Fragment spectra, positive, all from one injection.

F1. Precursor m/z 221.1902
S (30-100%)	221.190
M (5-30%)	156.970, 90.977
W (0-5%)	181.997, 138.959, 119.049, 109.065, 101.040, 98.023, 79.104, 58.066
Reads as inorganic or metal-containing ion. This scan alone may not settle the call. (p = 0.78). Eluted at 10.2 min.

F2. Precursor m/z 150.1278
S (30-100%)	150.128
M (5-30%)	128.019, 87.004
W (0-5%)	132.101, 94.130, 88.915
Ion formula probably C10H16N+. Eluted at 10.2 min.

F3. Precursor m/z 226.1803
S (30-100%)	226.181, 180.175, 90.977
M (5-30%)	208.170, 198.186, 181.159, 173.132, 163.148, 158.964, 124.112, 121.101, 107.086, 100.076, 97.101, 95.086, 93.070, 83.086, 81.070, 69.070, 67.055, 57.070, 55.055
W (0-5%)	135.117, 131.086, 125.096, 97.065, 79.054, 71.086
Ion formula probably C13H24NO2+. (p = 0.88). Eluted at 10.2 min.
Peaks: 226.181 = C13H24NO2+ precursor | 208.170 = C13H22NO+ | 198.186 = C12H24NO+ | 181.159 = C12H21O+ | 180.175 = C12H22N+ | 173.132 = C13H17+ | 163.148 = C12H19+ | 124.112 = C8H14N+ | 121.101 = C9H13+ | 107.086 = C8H11+ | 100.076 = C5H10NO+ | 97.101 = C7H13+ | 95.086 = C7H11+ | 93.070 = C7H9+ | 83.086 = C6H11+ | 81.070 = C6H9+ | 69.070 = C5H9+ | 67.055 = C5H7+ | 57.070 = C4H9+ | 55.055 = C4H7+

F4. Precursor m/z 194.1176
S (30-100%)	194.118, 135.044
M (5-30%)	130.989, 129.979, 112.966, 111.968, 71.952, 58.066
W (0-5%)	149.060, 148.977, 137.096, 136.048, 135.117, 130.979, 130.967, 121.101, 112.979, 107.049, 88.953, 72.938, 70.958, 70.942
Ion C11H16NO2+, likely [M]+ of C11H16NO2; structure open. (p = 0.73). Eluted at 10.2 min.
Peaks: 194.118 = C11H16NO2+ precursor | 137.096 = C9H13O+ | 135.044 = C8H7O2+ | 121.101 = C9H13+ | 107.049 = C7H7O+ | 58.066 = C3H8N+
Candidates for C11H16NO2 [M]+, with the chance of each: (4-carboxyphenyl)methyl-trimethylazanium, C[N+](C)(C)Cc1ccc(C(=O)O)cc1, p=0.32 | something else, p=0.68

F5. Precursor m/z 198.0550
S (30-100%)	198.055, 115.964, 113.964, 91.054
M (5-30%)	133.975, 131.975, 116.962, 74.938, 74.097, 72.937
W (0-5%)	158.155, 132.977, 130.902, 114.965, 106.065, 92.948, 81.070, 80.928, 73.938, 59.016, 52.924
Unknown. Eluted at 10.2 min.

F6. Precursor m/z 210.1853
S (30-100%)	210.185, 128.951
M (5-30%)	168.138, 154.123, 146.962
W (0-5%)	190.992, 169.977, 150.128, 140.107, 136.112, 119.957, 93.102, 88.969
Ion formula probably C13H24NO+. This scan alone may not settle the call. Eluted at 10.2 min.

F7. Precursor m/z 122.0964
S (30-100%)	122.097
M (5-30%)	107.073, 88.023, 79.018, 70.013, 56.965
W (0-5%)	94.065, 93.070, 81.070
Ion formula probably C8H12N+. The call may need more than this one scan. Eluted at 10.2 min.

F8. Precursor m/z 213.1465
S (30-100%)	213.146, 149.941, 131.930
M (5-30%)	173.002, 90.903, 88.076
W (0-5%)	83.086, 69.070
Reads as inorganic or metal-containing ion. (p = 0.80). Eluted at 10.3 min.

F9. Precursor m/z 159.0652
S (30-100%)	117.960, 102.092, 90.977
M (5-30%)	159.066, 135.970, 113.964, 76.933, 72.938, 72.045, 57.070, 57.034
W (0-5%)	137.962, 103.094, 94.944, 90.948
Ion formula probably C7H11O4+. Much of the strong signal is not assigned to this ion. Eluted at 10.3 min.

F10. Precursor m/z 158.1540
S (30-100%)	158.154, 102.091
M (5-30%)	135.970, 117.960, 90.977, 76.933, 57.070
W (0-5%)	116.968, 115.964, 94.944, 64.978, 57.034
Ion C9H20NO+, likely [M+H]+ of C9H19NO; structure open. Eluted at 10.3 min.

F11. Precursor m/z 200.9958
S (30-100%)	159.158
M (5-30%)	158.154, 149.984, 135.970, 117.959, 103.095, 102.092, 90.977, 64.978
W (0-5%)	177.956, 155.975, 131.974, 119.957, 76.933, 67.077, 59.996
Reads as inorganic or metal-containing ion. This scan alone may not settle the call. (p = 0.78). Eluted at 10.3 min.

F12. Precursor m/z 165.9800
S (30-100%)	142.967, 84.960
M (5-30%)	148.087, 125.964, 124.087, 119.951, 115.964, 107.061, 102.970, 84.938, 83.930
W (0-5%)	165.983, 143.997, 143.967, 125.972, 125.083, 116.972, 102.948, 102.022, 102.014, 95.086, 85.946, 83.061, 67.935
Reads as inorganic or metal-containing ion. This scan alone may not settle the call. (p = 0.78). Eluted at 10.3 min.

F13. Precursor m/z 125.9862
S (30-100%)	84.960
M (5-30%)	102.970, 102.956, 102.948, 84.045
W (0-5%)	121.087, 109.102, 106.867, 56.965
Reads as calcium adduct ion (CaC3H4NO2+). (p = 0.65). Eluted at 10.3 min.

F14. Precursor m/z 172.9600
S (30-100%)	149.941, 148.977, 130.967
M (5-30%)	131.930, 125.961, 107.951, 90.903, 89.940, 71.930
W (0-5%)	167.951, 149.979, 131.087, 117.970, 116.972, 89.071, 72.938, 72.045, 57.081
Reads as inorganic or metal-containing ion. (p = 0.80). Eluted at 10.4 min.

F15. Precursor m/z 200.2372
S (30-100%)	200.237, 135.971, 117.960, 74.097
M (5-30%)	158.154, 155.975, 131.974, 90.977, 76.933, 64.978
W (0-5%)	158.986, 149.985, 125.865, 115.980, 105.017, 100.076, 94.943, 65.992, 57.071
Ion formula C13H30N+; adduct and structure open. Much of the strong signal is not assigned to this ion. Eluted at 10.4 min.

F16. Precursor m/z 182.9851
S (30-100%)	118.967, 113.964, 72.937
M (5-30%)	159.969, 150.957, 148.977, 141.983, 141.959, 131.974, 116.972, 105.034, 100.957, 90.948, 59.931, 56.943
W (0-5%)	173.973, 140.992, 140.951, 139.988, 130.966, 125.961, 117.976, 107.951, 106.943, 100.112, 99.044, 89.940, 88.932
Reads as inorganic or metal-containing ion. (p = 0.80). Eluted at 10.4 min.

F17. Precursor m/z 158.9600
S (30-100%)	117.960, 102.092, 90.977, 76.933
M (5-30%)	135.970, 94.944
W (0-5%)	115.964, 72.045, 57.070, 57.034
Reads as inorganic or metal-containing ion. (p = 0.80). Eluted at 10.4 min.

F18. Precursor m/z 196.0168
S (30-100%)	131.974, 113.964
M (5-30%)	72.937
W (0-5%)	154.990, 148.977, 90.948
Reads as inorganic or metal-containing ion. (p = 0.80). Eluted at 10.4 min.

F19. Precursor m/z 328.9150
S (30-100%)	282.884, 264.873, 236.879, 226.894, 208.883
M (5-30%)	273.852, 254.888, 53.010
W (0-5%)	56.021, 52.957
Reads as inorganic or metal-containing ion. (p = 0.80). Eluted at 10.4 min.

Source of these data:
Mass spectrometer: Q Exactive
Run type: blank
Title: ONR Primary - Rat - fecal
